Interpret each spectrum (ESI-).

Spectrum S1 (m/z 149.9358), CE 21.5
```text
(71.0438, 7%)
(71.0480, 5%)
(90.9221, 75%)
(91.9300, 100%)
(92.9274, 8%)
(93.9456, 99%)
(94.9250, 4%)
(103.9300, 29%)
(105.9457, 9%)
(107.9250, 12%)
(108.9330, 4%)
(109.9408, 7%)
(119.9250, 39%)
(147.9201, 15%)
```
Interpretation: Likely inorganic or metal-containing ion. Elutes at 24.7 min.

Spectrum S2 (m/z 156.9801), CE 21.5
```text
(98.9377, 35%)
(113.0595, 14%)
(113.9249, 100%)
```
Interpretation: Likely inorganic or metal-containing ion. Elutes at 24.7 min.

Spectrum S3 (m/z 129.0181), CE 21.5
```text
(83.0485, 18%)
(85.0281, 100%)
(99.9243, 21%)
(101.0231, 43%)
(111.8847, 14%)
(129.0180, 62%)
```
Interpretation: Likely inorganic or metal-containing ion. A better scan would help confirm this. The spectrum may be mixed. Elutes at 24.7 min.

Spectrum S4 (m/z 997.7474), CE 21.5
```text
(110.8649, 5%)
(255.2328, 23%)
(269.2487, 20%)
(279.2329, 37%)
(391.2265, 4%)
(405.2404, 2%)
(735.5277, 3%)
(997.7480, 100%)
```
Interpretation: Likely formula C57H107O11P ([M-H]-, ion C57H106O11P-). Elutes at 24.7 min.
Peak formulas, by exact mass: 255.2328: C16H31O2- | 269.2487: C17H33O2- | 279.2329: C18H31O2- | 391.2265: C19H36O6P- | 405.2404: C20H38O6P- | 997.7480: precursor
Ranked candidates for C57H107O11P [M-H]-: CCCCCC=CCC=CCCCCCCCC(=O)OC(COC(=O)CCCCCCCCCCCCCCC)COP(=O)(O)OCC(O)COC(=O)CCCCCCCCCCCCCCCC (in silico) (12%) | CCCCCC=CCC=CCCCCCCCC(=O)OC(COC(=O)CCCCCCCCCCCCCCCC)COP(=O)(O)OCC(O)COC(=O)CCCCCCCCCCCCCCC (in silico) (5%) | CCCCCC=CCC=CCCCCCCCC(=O)OC(COC(=O)CCCCCCCCCCCCCCCC)COP(=O)(O)OCC(CO)OC(=O)CCCCCCCCCCCCCCC (in silico) (3%) | none of these (80%)

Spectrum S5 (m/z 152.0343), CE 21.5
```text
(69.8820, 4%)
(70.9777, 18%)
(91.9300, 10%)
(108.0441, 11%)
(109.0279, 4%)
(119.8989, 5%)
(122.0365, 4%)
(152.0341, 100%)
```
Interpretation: Precursor loses HNCO to 109.0279, CO2 to 108.0441. No formula scored well. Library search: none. Elutes at 24.7 min.

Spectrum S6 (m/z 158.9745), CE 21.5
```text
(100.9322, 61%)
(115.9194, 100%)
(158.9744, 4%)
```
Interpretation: Likely inorganic or metal-containing ion. Elutes at 24.7 min.

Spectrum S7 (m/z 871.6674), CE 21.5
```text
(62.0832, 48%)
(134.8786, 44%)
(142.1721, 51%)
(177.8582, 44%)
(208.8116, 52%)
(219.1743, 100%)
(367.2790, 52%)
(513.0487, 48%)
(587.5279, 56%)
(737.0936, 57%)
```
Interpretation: Best ion formula, uncertain: C53H91O9-. A better scan would help confirm this. Much of the strong signal is not assigned to this ion. Elutes at 24.7 min.

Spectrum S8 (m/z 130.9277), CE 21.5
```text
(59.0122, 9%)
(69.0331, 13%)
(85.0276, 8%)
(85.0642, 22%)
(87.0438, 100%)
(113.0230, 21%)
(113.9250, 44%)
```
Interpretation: Likely inorganic or metal-containing ion. A better scan would help confirm this. The spectrum may be mixed. Elutes at 24.7 min.

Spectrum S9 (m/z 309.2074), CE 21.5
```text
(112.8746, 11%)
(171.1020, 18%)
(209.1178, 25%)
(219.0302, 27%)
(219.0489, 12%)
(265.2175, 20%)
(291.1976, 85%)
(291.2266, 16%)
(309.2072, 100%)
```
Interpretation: Likely formula C18H30O4 ([M-H]-, ion C18H29O4-). Elutes at 24.7 min.

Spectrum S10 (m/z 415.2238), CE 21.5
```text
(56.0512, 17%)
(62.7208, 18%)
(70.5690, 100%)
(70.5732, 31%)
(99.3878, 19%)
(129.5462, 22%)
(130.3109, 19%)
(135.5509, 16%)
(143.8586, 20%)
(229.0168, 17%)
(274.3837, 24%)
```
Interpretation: Best ion formula, uncertain: C23H31N2O5-. This ion alone may not settle the call. Much of the strong signal is not assigned to this ion. Elutes at 24.7 min.

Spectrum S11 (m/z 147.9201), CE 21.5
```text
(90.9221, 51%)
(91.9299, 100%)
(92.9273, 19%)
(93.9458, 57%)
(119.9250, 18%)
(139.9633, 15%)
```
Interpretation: Likely inorganic or metal-containing ion. Elutes at 24.7 min.

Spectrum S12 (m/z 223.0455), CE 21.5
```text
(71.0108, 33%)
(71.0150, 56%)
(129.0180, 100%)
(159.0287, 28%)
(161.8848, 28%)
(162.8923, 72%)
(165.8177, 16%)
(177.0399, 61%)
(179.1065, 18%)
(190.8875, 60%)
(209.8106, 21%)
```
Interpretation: Likely inorganic or metal-containing ion. Elutes at 24.7 min.

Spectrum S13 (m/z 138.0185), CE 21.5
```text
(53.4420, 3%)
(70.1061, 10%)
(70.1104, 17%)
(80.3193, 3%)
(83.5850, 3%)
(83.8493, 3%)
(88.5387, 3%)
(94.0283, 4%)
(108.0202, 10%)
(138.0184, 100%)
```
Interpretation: Likely inorganic or metal-containing ion. A better scan would help confirm this. Elutes at 24.8 min.

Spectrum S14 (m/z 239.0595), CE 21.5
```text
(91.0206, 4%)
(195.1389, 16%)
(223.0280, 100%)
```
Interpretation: Candidate ion formulas, none certain: C8H15O6S- 0.38; C11H12ClN2O2- 0.10. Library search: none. Elutes at 24.8 min.

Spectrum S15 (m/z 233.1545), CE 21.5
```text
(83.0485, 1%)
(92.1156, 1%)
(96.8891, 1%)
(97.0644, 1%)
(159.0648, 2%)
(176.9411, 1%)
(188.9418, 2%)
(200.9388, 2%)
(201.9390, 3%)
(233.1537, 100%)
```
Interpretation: Likely inorganic or metal-containing ion. A better scan would help confirm this. Elutes at 24.8 min.

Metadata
Sample origin: Solanum lycopersicum
Acquired on: Thermo Q Exactive Plus Orbitrap
Study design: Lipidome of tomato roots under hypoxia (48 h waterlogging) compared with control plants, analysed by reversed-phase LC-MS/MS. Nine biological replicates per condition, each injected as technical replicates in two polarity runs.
Method: C30 reversed phase, negative mode
Treatment: hypoxia (48 h waterlogging)
Extract: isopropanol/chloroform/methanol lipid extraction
Material: roots
Strain: Moneymaker
Title: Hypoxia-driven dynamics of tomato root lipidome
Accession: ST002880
